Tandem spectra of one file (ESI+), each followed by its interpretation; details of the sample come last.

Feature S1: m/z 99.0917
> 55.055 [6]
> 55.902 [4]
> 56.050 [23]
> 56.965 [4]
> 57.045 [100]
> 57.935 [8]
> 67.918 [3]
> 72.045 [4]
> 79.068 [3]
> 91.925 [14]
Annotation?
Ion C5H11N2+, likely [M+H]+ of C5H10N2; structure open. Confidence 0.79. It comes off at 924 s.
Annotated peaks: 55.055 C4H7+ (CH4N2 lost); 56.050 C3H6N+ (C2H5N lost); 57.045 C2H5N2+ (C3H6 lost)

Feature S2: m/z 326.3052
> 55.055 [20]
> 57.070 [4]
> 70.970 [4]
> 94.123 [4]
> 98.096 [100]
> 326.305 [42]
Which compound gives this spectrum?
Ion C20H40NO2+, likely [M+H]+ of C20H39NO2; structure open. Confidence 0.77. It comes off at 846 s.
Annotated peaks: 55.055 C4H7+; 98.096 C6H12N+; 326.305 C20H40NO2+ precursor
Ranked candidates for C20H36O2 [M+NH4]+: Sclareol, C=CC(C)(O)CCC1C(C)(O)CCC2C(C)(C)CCCC21C 0.11; not listed 0.89

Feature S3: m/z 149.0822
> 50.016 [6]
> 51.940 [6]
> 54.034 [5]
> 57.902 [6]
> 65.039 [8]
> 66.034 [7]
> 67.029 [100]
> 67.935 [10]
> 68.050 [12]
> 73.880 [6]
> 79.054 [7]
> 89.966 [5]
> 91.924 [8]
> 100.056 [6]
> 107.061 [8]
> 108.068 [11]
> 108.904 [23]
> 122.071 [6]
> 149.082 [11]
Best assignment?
Ion C7H9N4+, likely [M+H]+ of C7H8N4; structure open. Confidence 0.88. It comes off at 930 s.
Annotated peaks: 54.034 C3H4N+ (C4H5N3 lost); 65.039 C5H5+ (C2H4N4 lost); 66.034 C4H4N+ (C3H5N3 lost); 67.029 C3H3N2+ (C4H6N2 lost); 68.050 C4H6N+ (C3H3N3 lost); 107.061 C6H7N2+ (CH2N2 lost); 108.068 C6H8N2+•; 122.071 C6H8N3+ (HCN lost); 149.082 C7H9N4+ precursor
Ranked candidates for C7H8N4 [M+H]+: (2,6-dimethylpyrimidin-4-yl)cyanamide, Cc1cc(NC#N)nc(C)n1 0.39; (4,6-Dimethylpyrimidin-2-yl)cyanamide, Cc1cc(C)nc(NC#N)n1 0.28; 5,7-dimethyl-[1,2,4]triazolo[1,5-a]pyrimidine, Cc1cc(C)n2ncnc2n1 0.06; not listed 0.27

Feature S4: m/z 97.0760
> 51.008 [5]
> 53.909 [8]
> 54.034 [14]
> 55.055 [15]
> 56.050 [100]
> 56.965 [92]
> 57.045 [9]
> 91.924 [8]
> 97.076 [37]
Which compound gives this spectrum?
Tentative composition C5H9N2+. Confidence 0.59. It comes off at 879 s.
Annotated peaks: 54.034 C3H4N+ (C2H5N lost); 55.055 C4H7+ (CH2N2 lost); 56.050 C3H6N+ (C2H3N lost); 57.045 C2H5N2+ (C3H4 lost); 97.076 C5H9N2+ precursor

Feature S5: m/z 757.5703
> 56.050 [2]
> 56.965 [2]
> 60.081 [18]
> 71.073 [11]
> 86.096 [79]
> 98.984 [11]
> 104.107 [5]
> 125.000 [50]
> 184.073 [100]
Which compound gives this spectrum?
Fragments with one fitting formula: 104.107 C5H14NO+, 86.096 C5H12N+, 60.081 C3H10N+. Tentative formulas, best first: C38H82N2O10P+ 0.10. It comes off at 777 s.

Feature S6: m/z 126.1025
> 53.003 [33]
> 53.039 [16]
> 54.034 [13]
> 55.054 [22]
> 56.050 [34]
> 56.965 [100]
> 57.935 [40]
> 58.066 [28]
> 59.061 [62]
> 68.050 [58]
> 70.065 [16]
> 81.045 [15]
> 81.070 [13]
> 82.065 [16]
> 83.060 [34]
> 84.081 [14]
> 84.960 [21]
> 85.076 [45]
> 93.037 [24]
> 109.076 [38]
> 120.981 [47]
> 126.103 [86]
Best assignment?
Ion formula C6H12N3+; adduct and structure open. Confidence 1.00. It comes off at 907 s.
Annotated peaks: 53.039 C4H5+ (C2H7N3 lost); 54.034 C3H4N+ (C3H8N2 lost); 55.054 C4H7+ (C2H5N3 lost); 56.050 C3H6N+ (C3H6N2 lost); 58.066 C3H8N+ (C3H4N2 lost); 59.061 C2H7N2+ (C4H5N lost); 68.050 C4H6N+ (C2H6N2 lost); 70.065 C4H8N+ (C2H4N2 lost); 81.045 C4H5N2+ (C2H7N lost); 82.065 C5H8N+ (CH4N2 lost); 83.060 C4H7N2+ (C2H5N lost); 84.081 C5H10N+ (CH2N2 lost); 85.076 C4H9N2+ (C2H3N lost); 109.076 C6H9N2+ (NH3 lost); 126.103 C6H12N3+ precursor

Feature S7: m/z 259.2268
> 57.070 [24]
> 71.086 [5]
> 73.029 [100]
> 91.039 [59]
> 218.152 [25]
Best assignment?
Tentatively dodecyl 3-hydroxypropanoate, CCCCCCCCCCCCOC(=O)CCO or a related isomer (C15H30O3, [M+H]+). Confidence 0.64. It comes off at 881 s.
Annotated peaks: 57.070 C4H9+; 71.086 C5H11+ (C10H20O3 lost); 73.029 C3H5O2+ (C12H26O lost); 91.039 C3H7O3+ (C12H24 lost)
Ranked candidates for C15H30O3 [M+H]+: dodecyl 3-hydroxypropanoate, CCCCCCCCCCCCOC(=O)CCO 0.64; not listed 0.36

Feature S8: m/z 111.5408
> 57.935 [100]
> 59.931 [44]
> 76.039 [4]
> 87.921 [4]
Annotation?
Reads as inorganic or metal-containing ion. Confidence 0.65. It comes off at 806 s.

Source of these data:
Source: Homo sapiens
Mass spectrometer: Q Exactive
Run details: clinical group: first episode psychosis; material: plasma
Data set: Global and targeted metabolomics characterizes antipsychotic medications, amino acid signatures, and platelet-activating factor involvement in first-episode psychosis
